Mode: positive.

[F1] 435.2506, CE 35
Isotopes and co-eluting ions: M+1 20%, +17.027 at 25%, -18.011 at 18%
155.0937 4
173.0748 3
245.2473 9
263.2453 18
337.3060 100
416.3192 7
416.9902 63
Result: Ion formula probably C21H40O7P+. A better scan would help confirm this. Much of the strong signal is not assigned to this ion. tR 2087 s.

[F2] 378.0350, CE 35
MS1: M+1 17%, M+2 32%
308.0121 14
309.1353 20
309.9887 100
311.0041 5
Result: Reads as inorganic or metal-containing ion. A better scan would help confirm this. Estimated probability 0.78. tR 2088 s.

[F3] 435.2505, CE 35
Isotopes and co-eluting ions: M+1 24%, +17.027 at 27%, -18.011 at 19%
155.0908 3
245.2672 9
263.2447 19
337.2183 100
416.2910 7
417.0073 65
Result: Ion formula probably C21H40O7P+. A better scan would help confirm this. Much of the strong signal is not assigned to this ion. tR 2089 s.

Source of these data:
Listed for the study as a whole: Jatropha curcas, blank sample
Mass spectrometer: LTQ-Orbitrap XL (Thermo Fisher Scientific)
Sample metadata: isolate: KDRI2022_SE15_JC0003; tissue: fruit; organism: Jatropha curcas; dev stage: stage 3
Study: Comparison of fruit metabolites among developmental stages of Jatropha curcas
